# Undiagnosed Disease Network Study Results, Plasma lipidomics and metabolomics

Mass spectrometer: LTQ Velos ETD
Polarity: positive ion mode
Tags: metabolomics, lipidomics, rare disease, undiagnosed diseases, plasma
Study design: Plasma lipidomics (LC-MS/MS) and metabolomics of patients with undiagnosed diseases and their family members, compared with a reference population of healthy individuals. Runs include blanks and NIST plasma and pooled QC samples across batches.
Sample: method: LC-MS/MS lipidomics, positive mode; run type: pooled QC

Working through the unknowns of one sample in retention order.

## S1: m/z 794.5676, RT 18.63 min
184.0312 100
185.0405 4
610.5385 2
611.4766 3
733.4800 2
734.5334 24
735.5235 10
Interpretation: Likely formula C45H80NO8P ([M+H]+, ion C45H81NO8P+).

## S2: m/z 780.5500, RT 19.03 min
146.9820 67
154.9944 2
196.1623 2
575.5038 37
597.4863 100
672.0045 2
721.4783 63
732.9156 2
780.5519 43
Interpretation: Main product ions: 721.4783 C39H71NaO8P+, 575.5038 C37H67O4+, 146.9820 C2H5NaO4P+. Likely formula C42H80NO8P ([M+Na]+, ion C42H80NNaO8P+). Class: Glycerophospholipids.

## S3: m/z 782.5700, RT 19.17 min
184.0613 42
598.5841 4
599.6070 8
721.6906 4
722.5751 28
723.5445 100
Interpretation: Tentative composition C44H81NO8P+. Much of the strong signal is not assigned to this ion.

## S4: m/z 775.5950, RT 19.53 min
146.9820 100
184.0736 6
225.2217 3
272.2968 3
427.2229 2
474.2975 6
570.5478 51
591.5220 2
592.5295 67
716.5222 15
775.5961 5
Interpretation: Tentative composition C42H84N2O8P+. A better scan would help confirm this.

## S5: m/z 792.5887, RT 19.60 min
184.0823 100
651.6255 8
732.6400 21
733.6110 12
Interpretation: Tentative composition C46H83NO7P+. A better scan would help confirm this.

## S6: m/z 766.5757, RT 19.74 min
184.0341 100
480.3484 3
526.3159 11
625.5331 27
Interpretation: Tentative composition C44H81NO7P+. A better scan would help confirm this. Much of the strong signal is not assigned to this ion.

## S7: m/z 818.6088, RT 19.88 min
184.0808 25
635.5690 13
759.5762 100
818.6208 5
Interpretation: Tentative composition C48H85NO7P+. A better scan would help confirm this.

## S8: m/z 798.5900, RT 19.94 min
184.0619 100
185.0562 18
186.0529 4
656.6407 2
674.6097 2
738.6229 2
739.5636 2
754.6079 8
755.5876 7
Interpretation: Tentative composition C45H83NO8P+. What was isolated is the M+2 isotope of that ion.

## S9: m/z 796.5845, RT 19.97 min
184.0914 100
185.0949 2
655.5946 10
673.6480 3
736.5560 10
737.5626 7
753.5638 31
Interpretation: Tentative composition C45H83NO8P+. A better scan would help confirm this. Much of the strong signal is not assigned to this ion.

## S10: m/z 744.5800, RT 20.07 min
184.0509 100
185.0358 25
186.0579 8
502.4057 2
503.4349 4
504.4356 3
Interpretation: Tentative composition C42H81NO7P+. What was isolated is the M+2 isotope of that ion.

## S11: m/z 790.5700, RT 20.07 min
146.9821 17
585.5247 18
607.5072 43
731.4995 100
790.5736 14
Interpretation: Likely formula C44H82NO7P ([M+Na]+, ion C44H82NNaO7P+). Class: Glycerophospholipids.

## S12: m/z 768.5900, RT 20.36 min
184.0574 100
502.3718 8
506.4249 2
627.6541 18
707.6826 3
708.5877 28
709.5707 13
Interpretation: Tentative composition C44H83NO7P+. A better scan would help confirm this.

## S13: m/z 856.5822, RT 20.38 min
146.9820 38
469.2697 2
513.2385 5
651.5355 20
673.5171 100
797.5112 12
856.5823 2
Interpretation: Assigned ions: 651.5355 C43H71O4+, 146.9820 C2H5NaO4P+. Tentatively the lipid PC 40:6 (C48H84NO8P, [M+Na]+).

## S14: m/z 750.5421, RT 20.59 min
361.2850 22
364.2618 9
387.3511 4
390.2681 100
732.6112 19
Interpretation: Likely formula C43H78NO8P ([M+H-H2O]+, ion C43H77NO7P+). Class: Glycerophospholipids.

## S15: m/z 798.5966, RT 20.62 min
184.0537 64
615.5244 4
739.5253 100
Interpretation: Tentative composition C45H85NO8P+. A better scan would help confirm this.

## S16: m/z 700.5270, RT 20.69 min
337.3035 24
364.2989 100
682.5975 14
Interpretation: Tentative composition C39H75NO7P+. Class: Glycerophospholipids. A better scan would help confirm this.

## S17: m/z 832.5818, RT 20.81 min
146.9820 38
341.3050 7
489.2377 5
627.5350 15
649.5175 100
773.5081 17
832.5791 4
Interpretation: Fragments: 773.5081 C43H75NaO8P+, 489.2377 C25H39NaO6P+, 341.3050 C21H41O3+, 146.9820 C2H5NaO4P+. Tentatively the lipid PC 38:4 (C46H84NO8P, [M+Na]+).

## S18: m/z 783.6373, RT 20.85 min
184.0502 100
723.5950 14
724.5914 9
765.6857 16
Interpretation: Likely formula C45H87N2O6P ([M+H]+, ion C45H88N2O6P+). A better scan would help confirm this.

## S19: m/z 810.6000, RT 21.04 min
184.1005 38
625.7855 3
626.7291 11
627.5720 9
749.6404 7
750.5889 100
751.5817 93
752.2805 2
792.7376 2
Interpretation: Ion formula C46H85NO8P+; adduct and structure open.
